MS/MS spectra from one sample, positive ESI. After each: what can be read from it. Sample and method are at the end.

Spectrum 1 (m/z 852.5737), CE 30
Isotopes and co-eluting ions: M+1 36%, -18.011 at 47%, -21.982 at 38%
W, below 4%: m/z 125.000 / 128.885 / 160.978 / 264.714 / 437.228 / 669.465
Vs, above 50% of base peak: m/z 184.073 [C5H15NO4P+]
Assignment: Ion formula probably C47H83NO10P+. Elutes at 6.5 min.

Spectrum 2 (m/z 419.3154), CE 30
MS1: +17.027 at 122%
S, 15-50%: m/z 85.102 [C6H13+] / 149.022 [C8H5O3+] / 264.851
Vs, above 50% of base peak: m/z 71.085 [C5H11+]
Assignment: C26H43O4+; most likely C26H42O4 as [M+H]+. No structure assigned. Class: Benzene and substituted derivatives. Elutes at 6.5 min.
Possible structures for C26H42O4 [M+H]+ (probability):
Maxacalcitol, C=C1C(=CC=C2CCCC3(C)C2CCC3C(C)OCCC(C)(C)O)CC(O)CC1O: 0.32
Diisononyl phthalate, CC(C)CCCCCCOC(=O)c1ccccc1C(=O)OCCCCCCC(C)C: 0.09
Bis(3,5,5-trimethylhexyl) phthalate, CC(CCOC(=O)c1ccccc1C(=O)OCCC(C)CC(C)(C)C)CC(C)(C)C: 0.03
other: 0.56

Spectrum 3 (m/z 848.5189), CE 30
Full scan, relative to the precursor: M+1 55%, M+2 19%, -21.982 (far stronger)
W, below 4%: m/z 91.054 / 119.085 / 131.085 / 359.258
M, 4-15%: m/z 184.073 / 487.221 [C25H37NaO6P+] / 643.472 [C43H63O4+] / 666.457 / 848.519 [C48H76NNaO8P+ (precursor)]
S, 15-50%: m/z 146.982 [C2H5NaO4P+] / 789.445 [C45H67NaO8P+ (C3H9N lost)]
Vs, above 50% of base peak: m/z 665.453
Assignment: Probably PC 40:10, C48H76NO8P, as [M+Na]+. Elutes at 6.6 min.

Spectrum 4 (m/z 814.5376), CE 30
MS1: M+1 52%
W, below 4%: m/z 86.096 / 125.000
Vs, above 50% of base peak: m/z 184.073 [C5H15NO4P+]
Assignment: Ion formula probably C47H77NO8P+. Elutes at 6.6 min.

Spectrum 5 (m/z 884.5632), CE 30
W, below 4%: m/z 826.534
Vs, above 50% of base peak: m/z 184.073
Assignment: Ion formula probably C45H84NNaO12P+. This ion alone may not settle the call. Elutes at 6.6 min.

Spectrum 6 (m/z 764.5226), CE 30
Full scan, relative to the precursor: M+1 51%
M, 4-15%: m/z 145.970 / 262.897
S, 15-50%: m/z 185.077
Vs, above 50% of base peak: m/z 184.073 [C5H15NO4P+]
Assignment: C43H75NO8P+; most likely C43H74NO8P as [M+H]+. No structure assigned. Class: Glycerophospholipids. Elutes at 6.6 min.

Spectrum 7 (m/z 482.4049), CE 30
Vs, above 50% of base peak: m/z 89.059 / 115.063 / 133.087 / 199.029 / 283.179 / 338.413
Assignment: The ion is C25H56NO7+. Class: Organooxygen compounds. A better scan would help confirm this. Elutes at 6.6 min.

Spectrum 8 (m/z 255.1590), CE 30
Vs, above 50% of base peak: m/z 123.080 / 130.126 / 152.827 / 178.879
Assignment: Ion formula probably C14H23O4+. A better scan would help confirm this. Much of the strong signal is not assigned to this ion. Elutes at 6.5 min.

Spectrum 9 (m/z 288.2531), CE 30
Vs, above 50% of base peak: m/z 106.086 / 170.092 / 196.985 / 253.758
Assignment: C16H34NO3+; most likely C16H33NO3 as [M+H]+. No structure assigned. Much of the strong signal is not assigned to this ion. Elutes at 6.6 min.

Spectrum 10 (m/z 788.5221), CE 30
M, 4-15%: m/z 146.982 / 165.034 / 404.119
S, 15-50%: m/z 665.455
Vs, above 50% of base peak: m/z 184.073 [C5H15NO4P+]
Assignment: Ion formula probably C45H75NO8P+. Class: Glycerophospholipids. A better scan would help confirm this. Elutes at 6.6 min.

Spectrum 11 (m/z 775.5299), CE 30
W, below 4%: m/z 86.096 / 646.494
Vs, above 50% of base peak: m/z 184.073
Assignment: Tentatively the lipid PS 35:2 (C41H76NO10P, [M+H]+). The selected precursor is its M+1 isotope peak. Elutes at 6.6 min.

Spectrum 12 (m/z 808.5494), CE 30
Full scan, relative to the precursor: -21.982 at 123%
W, below 4%: m/z 94.089 / 239.257 / 450.363 / 497.583 / 808.554 [C45H79NO9P+ (precursor)]
M, 4-15%: m/z 86.096 [C5H12N+] / 185.077
Vs, above 50% of base peak: m/z 184.073 [C5H15NO4P+]
Assignment: Ion formula probably C45H79NO9P+. Elutes at 6.6 min.

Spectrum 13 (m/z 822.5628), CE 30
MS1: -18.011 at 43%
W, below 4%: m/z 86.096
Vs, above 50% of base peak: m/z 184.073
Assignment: Ion formula probably C44H82NNaO9P+. This ion alone may not settle the call. Elutes at 6.6 min.

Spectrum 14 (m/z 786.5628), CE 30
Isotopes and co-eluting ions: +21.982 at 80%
W, below 4%: m/z 146.034
M, 4-15%: m/z 86.096 [C5H12N+] / 356.728 / 645.503 / 652.363 / 736.430
Vs, above 50% of base peak: m/z 184.073 [C5H15NO4P+]
Assignment: Ion formula probably C43H81NO9P+. Elutes at 6.6 min.

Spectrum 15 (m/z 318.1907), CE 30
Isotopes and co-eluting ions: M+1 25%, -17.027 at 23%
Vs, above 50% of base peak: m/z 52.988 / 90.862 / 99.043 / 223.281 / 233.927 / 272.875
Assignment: Ion formula probably C15H28NO6+. A better scan would help confirm this. Much of the strong signal is not assigned to this ion. Elutes at 6.6 min.

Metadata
Organism or sample type: Caenorhabditis elegans
MS platform: Thermo Orbitrap ID-X Tribrid
Method: positive mode lipidomics, C18
Medium: NGM plates with OP50, 51 mM NaCl
Time: day 1 adult
Material: whole worms (day 1 adults)
Genotype: wild type
Sample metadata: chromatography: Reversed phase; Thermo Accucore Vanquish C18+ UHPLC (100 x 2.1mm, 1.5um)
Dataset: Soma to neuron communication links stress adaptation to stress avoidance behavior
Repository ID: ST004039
